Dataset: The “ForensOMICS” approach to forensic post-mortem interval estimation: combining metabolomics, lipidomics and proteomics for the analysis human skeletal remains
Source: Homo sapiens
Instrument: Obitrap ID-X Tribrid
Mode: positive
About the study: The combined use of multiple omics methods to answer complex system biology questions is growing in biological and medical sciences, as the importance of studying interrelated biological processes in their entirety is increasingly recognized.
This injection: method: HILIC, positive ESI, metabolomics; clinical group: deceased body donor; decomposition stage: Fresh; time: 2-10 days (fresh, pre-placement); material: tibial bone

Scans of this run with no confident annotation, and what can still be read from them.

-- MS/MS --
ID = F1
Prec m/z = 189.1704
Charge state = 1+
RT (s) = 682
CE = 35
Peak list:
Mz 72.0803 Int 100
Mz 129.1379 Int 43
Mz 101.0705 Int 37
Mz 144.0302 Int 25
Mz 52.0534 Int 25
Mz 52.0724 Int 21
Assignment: [M+H]+ of C8H20N4O; best candidate, uncertain: 3-(4-aminobutylamino)propylurea, NCCCCNCCCNC(N)=O.
Peaks:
- 72.0803 = C4H10N+
- 101.0705 = C4H9N2O+ loss of C4H12N2
- 129.1379 = C7H17N2+ loss of CH4N2O
Candidates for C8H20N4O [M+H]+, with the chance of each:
- 3-(4-aminobutylamino)propylurea, NCCCCNCCCNC(N)=O (0.64)
- 4-(3-aminopropylamino)butylurea, NCCCNCCCCNC(N)=O (in silico) (0.03)
- not listed (0.33)

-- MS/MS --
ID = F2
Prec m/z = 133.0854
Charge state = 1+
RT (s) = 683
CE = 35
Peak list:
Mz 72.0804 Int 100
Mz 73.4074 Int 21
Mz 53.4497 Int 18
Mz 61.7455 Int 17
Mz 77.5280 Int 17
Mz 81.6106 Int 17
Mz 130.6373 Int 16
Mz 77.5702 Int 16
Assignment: The ion is C6H13O3+. This scan alone may not settle the call. Some main peaks are unassigned, so the spectrum may be mixed.

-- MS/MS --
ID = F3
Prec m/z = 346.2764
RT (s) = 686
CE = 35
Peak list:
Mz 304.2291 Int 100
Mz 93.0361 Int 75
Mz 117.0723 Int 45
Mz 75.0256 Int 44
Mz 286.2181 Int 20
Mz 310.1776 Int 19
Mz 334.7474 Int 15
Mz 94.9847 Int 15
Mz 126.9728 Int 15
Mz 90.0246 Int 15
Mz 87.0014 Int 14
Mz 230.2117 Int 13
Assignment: Tentative composition C19H40NO2S+. This scan alone may not settle the call.
Peaks:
- 75.0256 = C3H7S+
- 93.0361 = C3H9OS+
- 117.0723 = C6H13S+
- 286.2181 = C16H32NOS+ loss of C3H8O
- 304.2291 = C16H34NO2S+ loss of C3H6

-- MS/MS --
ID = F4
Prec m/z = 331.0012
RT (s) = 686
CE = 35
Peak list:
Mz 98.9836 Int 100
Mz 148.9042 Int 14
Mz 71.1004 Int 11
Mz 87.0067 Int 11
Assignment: Likely inorganic or metal-containing ion.

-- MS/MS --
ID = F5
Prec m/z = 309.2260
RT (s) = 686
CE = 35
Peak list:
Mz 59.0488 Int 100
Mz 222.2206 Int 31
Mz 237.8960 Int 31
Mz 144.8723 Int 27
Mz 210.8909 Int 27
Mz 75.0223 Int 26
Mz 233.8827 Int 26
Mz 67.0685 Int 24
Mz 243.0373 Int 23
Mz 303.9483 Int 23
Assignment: Tentative composition C15H33O6+. This scan alone may not settle the call. Some main peaks are unassigned, so the spectrum may be mixed.

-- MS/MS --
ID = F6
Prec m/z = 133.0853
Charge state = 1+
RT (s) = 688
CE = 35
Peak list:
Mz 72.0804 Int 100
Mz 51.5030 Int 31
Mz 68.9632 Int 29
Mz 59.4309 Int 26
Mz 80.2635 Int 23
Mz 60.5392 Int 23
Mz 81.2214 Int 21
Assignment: The ion is C6H13O3+. This scan alone may not settle the call. Some main peaks are unassigned, so the spectrum may be mixed.

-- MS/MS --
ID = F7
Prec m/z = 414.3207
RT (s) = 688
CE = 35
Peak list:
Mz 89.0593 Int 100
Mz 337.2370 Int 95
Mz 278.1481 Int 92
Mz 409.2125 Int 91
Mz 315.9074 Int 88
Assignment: The ion is C23H44NO5+. This scan alone may not settle the call. Some main peaks are unassigned, so the spectrum may be mixed.

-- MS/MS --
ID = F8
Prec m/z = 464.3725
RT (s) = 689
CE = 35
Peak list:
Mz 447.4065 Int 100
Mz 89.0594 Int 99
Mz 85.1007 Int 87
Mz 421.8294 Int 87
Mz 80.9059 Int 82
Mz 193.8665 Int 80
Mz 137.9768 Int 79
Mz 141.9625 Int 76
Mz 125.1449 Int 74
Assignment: Tentative composition C28H50NO4+. Some main peaks are unassigned, so the spectrum may be mixed. The spectrum may be mixed.
